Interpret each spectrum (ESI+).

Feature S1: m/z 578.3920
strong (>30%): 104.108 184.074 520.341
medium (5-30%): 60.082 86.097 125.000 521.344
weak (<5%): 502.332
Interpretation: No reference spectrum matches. No formula scored well. By mass alone: 104.108 C5H14NO+, 86.097 C5H12N+, 60.082 C3H10N+. tR 3.3 min.

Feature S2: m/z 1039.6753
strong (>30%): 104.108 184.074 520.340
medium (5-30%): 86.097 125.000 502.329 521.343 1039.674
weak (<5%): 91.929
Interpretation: Best ion formula, uncertain: C52H101N2O14P2+. Likely class: Glycerophospholipids. tR 3.3 min.
Peaks: 86.097 = C5H12N+; 104.108 = C5H14NO+; 184.074 = C5H15NO4P+; 1039.674 = C52H101N2O14P2+ (precursor)

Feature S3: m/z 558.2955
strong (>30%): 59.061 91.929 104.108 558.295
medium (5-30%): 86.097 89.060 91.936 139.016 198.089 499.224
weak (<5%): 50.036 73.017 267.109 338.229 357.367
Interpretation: Best ion formula, uncertain: C26H50KNO7P+. This ion alone may not settle the call. tR 3.3 min.
Peaks: 86.097 = C5H12N+; 104.108 = C5H14NO+; 499.224 = C23H41KO7P+ loss of C3H9N; 558.295 = C26H50KNO7P+ (precursor)

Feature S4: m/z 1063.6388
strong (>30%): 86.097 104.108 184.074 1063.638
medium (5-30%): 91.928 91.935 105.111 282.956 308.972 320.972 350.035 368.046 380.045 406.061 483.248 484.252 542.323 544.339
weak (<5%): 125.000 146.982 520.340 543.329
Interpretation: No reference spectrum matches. No formula scored well. By mass alone: 104.108 C5H14NO+, 86.097 C5H12N+. tR 3.3 min.

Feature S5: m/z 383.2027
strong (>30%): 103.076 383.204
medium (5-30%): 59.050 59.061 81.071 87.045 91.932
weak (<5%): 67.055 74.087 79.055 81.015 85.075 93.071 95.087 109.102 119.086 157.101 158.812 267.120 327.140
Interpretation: [M+Na]+ of C18H32O7; best candidate, uncertain: Tributyl citrate, CCCCOC(=O)CC(O)(CC(=O)OCCCC)C(=O)OCCCC. This ion alone may not settle the call. tR 3.4 min.
Peaks: 59.050 = C3H7O+; 67.055 = C5H7+; 79.055 = C6H7+; 81.071 = C6H9+; 87.045 = C4H7O2+; 93.071 = C7H9+; 95.087 = C7H11+; 103.076 = C5H11O2+; 109.102 = C8H13+; 119.086 = C9H11+; 267.120 = C12H20NaO5+; 383.204 = C18H32NaO7+ (precursor)

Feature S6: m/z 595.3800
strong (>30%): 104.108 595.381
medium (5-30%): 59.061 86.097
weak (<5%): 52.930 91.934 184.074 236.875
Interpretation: Best ion formula, uncertain: C31H56NaO9+. This ion alone may not settle the call. Some main peaks are unassigned, so the spectrum may be mixed. tR 3.4 min.

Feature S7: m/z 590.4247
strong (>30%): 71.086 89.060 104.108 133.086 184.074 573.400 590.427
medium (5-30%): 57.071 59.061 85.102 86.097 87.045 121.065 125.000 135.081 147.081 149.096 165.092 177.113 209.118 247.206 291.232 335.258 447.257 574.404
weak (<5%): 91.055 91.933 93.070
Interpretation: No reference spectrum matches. Formula candidates: C31H60NO9+ (score 0.66, explains 91%); C27H56N7O7+ (score 0.14, explains 100%). Under C31H60NO9+: fragment formulas: 573.400 C31H57O9+, 447.257 C22H39O9+, 291.232 C19H31O2+, 247.206 C17H27O+, 209.118 C12H17O3+, 165.092 C10H13O2+, 149.096 C10H13O+, 147.081 C10H11O+, 135.081 C9H11O+, 121.065 C8H9O+, 93.070 C7H9+, 91.055 C7H7+, 87.045 C4H7O2+, 85.102 C6H13+, 71.086 C5H11+, 57.071 C4H9+. Precursor loses NH3 to 573.400. tR 3.4 min.

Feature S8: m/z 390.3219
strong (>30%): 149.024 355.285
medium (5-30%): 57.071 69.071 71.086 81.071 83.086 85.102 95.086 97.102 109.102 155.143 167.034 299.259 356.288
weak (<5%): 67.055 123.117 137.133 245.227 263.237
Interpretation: C21H44NO5+; most likely C21H40O5 as [M+NH4]+. No structure assigned. tR 3.4 min.
Peaks: 57.071 = C4H9+; 67.055 = C5H7+; 69.071 = C5H9+; 71.086 = C5H11+; 81.071 = C6H9+; 83.086 = C6H11+; 85.102 = C6H13+; 95.086 = C7H11+; 97.102 = C7H13+; 109.102 = C8H13+; 155.143 = C10H19O+; 245.227 = C18H29+; 299.259 = C18H35O3+ loss of C3H9NO2; 355.285 = C21H39O4+ loss of H2O + NH3

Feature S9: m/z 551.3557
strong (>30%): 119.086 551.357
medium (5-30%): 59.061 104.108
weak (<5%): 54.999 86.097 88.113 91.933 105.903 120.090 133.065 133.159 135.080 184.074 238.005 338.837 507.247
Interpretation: C29H52NaO8+; most likely C29H52O8 as [M+Na]+. No structure assigned. This ion alone may not settle the call. tR 3.4 min.
Peaks: 119.086 = C9H11+; 133.065 = C9H9O+; 135.080 = C9H11O+; 551.357 = C29H52NaO8+ (precursor)

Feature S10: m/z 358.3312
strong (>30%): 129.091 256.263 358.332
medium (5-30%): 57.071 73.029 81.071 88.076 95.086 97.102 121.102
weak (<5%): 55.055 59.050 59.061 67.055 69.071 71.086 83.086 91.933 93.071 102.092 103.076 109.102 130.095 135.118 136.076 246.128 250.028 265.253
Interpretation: Best ion formula, uncertain: C21H44NO3+. This spectrum alone may not be enough to confirm it. tR 3.4 min.
Peaks: 57.071 = C4H9+; 67.055 = C5H7+; 71.086 = C5H11+; 73.029 = C3H5O2+; 81.071 = C6H9+; 83.086 = C6H11+; 95.086 = C7H11+; 97.102 = C7H13+; 103.076 = C5H11O2+; 109.102 = C8H13+; 121.102 = C9H13+; 129.091 = C7H13O2+; 256.263 = C16H34NO+; 265.253 = C18H33O+ loss of C3H11NO2; 358.332 = C21H44NO3+ (precursor)

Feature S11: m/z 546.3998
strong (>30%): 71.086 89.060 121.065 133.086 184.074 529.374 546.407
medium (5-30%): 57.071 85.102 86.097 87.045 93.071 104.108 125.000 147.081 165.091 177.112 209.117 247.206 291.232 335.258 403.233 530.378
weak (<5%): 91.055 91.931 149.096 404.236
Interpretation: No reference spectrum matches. No formula scored well. Precursor loses NH3 to 529.374. By mass alone: 104.108 C5H14NO+, 93.071 C7H9+, 89.060 C4H9O2+, 87.045 C4H7O2+, 86.097 C5H12N+, 85.102 C6H13+, 71.086 C5H11+, 57.071 C4H9+. tR 3.4 min.

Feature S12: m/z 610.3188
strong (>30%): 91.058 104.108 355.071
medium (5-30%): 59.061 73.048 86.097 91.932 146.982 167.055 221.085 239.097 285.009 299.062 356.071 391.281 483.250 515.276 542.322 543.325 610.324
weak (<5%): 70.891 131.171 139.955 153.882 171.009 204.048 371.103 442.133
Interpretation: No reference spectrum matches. No formula scored well. By mass alone: 104.108 C5H14NO+, 86.097 C5H12N+, 59.061 C2H7N2+. tR 3.4 min.

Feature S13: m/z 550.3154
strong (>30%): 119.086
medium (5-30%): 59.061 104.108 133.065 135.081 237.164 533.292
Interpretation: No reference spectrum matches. Formula candidates: C25H48N3O8S+ (score 0.17, explains 92%). By mass alone: 119.086 C9H11+, 104.108 C5H14NO+, 59.061 C2H7N2+. tR 3.4 min.

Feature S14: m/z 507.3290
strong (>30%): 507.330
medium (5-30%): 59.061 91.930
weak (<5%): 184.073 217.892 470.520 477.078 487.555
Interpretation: Ion formula C27H48NaO7+; adduct and structure open. This ion alone may not settle the call. tR 3.4 min.

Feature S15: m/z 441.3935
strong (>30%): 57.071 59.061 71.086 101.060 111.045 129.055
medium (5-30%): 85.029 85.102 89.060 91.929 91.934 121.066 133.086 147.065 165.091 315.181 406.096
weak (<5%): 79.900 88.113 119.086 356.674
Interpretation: C27H53O4+; most likely C27H52O4 as [M+H]+. No structure assigned. tR 3.5 min.
Chance of each structure for C27H52O4 [M+H]+: CCCCCCCCCCCCCOC(=O)CCCCC(=O)OCCCCCCCC (in silico): 0.14; not listed: 0.86
Peaks: 57.071 = C4H9+; 71.086 = C5H11+; 85.029 = C4H5O2+; 85.102 = C6H13+; 101.060 = C5H9O2+; 111.045 = C6H7O2+; 119.086 = C9H11+; 121.066 = C8H9O+; 129.055 = C6H9O3+; 147.065 = C6H11O4+; 165.091 = C10H13O2+

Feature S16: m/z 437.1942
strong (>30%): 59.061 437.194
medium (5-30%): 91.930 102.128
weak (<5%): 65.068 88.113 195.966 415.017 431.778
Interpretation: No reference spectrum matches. No formula scored well. By mass alone: 102.128 C6H16N+, 59.061 C2H7N2+. tR 3.5 min.

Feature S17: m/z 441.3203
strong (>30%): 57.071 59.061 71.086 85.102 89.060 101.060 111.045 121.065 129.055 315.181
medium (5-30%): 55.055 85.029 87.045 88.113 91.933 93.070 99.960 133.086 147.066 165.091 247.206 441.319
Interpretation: Ion formula C25H45O6+; adduct and structure open. tR 3.5 min.
Peaks: 55.055 = C4H7+; 57.071 = C4H9+; 71.086 = C5H11+; 85.029 = C4H5O2+; 85.102 = C6H13+; 87.045 = C4H7O2+; 93.070 = C7H9+; 101.060 = C5H9O2+; 111.045 = C6H7O2+; 121.065 = C8H9O+; 129.055 = C6H9O3+; 147.066 = C6H11O4+; 165.091 = C10H13O2+; 247.206 = C17H27O+; 315.181 = C16H27O6+; 441.319 = C25H45O6+ (precursor)

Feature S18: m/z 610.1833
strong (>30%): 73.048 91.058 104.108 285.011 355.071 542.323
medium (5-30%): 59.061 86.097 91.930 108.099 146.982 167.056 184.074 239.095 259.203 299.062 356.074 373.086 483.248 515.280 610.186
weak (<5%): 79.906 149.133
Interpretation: Reads as siloxane background ion. This scan alone may not settle the call. tR 3.5 min.

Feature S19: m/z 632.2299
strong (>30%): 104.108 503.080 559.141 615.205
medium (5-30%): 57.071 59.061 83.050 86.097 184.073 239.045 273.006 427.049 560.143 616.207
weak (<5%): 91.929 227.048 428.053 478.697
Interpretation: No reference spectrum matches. Formula candidates: C26H38N3O15+ (score 0.54, explains 89%). Under C26H38N3O15+: peaks explained: 615.205 C26H35N2O15+, 559.141 C22H27N2O15+, 503.080 C18H19N2O15+, 427.049 C12H15N2O15+, 239.045 C13H7N2O3+, 227.048 C12H7N2O3+, 184.073 C7H10N3O3+, 104.108 C5H14NO+, 86.097 C5H12N+, 83.050 C5H7O+, 59.061 C2H7N2+, 57.071 C4H9+. Precursor loses NH3 to 615.205. tR 3.5 min.

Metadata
Source: Homo sapiens
MS platform: Q-Exactive
Preparation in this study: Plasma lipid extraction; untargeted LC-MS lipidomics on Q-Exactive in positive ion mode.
Clinical group: early-stage lung cancer
Method: positive mode LC-MS, Q-Exactive
Material: plasma
Study: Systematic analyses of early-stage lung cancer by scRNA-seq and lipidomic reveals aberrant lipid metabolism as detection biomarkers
